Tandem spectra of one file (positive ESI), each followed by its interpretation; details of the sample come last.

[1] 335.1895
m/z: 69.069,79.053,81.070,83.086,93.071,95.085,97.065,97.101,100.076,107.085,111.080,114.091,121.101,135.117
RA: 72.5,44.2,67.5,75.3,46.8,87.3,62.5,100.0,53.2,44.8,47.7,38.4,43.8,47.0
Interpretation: Tentative composition C13H27N4O6+. This spectrum alone may not be enough to confirm it. tR 9.9 min.
Fragment ions: 69.069: C5H9+; 79.053: C6H7+; 81.070: C6H9+; 83.086: C6H11+; 93.071: C7H9+; 95.085: C7H11+; 97.065: C6H9O+; 97.101: C7H13+; 100.076: C5H10NO+; 107.085: C8H11+; 111.080: C7H11O+; 114.091: C6H12NO+; 121.101: C9H13+; 135.117: C10H15+

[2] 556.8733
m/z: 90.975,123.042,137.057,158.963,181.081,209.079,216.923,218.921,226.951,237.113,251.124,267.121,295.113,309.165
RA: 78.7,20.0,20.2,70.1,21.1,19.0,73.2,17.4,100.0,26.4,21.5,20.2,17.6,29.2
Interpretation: Reads as inorganic or metal-containing ion. A better scan would help confirm this. tR 10.8 min.

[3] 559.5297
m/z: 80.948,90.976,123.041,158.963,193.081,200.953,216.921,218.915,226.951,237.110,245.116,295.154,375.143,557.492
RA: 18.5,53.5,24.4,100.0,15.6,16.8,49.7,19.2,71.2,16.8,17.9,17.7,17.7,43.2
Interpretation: Reads as inorganic or metal-containing ion. tR 10.9 min.

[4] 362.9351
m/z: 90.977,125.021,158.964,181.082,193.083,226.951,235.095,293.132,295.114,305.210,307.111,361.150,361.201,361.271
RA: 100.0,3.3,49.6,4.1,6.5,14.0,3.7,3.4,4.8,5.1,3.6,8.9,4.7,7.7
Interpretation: Reads as inorganic or metal-containing ion. tR 11.2 min.

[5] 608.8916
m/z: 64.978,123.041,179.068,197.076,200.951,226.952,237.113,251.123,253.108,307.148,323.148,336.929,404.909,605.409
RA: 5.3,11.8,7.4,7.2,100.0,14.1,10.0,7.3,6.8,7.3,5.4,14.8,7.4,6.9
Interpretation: Reads as inorganic or metal-containing ion. A better scan would help confirm this. tR 11.3 min.

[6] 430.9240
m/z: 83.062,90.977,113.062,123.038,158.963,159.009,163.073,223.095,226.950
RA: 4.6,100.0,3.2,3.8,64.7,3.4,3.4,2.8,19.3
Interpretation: Reads as inorganic or metal-containing ion. tR 11.3 min.

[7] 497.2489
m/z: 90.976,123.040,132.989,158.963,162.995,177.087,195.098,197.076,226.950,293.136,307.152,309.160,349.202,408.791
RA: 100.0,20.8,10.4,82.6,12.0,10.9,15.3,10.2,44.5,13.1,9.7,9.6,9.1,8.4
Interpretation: Probably not a sample metabolite as such: magnesium adduct ion, MgC18H39N3O11+. tR 11.4 min.

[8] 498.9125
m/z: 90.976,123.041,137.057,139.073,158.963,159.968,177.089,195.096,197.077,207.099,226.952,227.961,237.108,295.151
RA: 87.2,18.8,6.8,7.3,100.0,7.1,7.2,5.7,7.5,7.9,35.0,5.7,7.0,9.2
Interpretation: Reads as inorganic or metal-containing ion. tR 11.6 min.

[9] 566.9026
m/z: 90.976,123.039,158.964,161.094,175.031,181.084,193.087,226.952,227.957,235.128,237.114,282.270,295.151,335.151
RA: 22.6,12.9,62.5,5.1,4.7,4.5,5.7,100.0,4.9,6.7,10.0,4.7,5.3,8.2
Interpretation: Reads as inorganic or metal-containing ion. tR 11.7 min.

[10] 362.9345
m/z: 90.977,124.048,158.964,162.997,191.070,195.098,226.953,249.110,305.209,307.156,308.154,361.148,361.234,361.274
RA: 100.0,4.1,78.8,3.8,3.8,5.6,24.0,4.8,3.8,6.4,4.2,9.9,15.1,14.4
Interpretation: Probably not a sample metabolite as such: salt cluster ion, C2H9O10SNa6+. tR 11.7 min.

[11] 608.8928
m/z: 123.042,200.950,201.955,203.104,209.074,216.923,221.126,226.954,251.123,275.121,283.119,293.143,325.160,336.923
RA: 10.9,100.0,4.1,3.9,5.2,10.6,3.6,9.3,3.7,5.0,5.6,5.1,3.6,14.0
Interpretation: Reads as inorganic or metal-containing ion. tR 11.8 min.

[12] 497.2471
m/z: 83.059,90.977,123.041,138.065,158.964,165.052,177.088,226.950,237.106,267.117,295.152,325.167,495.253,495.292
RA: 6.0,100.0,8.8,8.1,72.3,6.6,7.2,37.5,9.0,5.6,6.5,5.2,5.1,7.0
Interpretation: Probably not a sample metabolite as such: magnesium adduct ion, MgC18H39N3O11+. tR 11.9 min.

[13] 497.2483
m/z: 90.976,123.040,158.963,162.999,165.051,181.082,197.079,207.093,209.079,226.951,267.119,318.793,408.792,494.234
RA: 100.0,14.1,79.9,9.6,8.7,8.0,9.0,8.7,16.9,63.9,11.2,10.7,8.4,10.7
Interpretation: Probably not a sample metabolite as such: magnesium adduct ion, MgC18H39N3O11+. tR 12.0 min.

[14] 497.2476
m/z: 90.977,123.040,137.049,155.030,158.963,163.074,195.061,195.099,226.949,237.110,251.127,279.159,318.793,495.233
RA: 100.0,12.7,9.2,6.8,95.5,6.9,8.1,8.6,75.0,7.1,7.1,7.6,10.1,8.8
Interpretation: Probably not a sample metabolite as such: magnesium adduct ion, MgC18H39N3O11+. tR 12.1 min.

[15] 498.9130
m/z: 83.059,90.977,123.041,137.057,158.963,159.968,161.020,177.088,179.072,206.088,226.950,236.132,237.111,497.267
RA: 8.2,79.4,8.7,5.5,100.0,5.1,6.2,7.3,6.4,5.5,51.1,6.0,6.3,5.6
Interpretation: Reads as inorganic or metal-containing ion. tR 12.1 min.

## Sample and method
Species: Homo sapiens
Instrument: maXis
Material: feces
Clinical group: inflammatory bowel disease
Data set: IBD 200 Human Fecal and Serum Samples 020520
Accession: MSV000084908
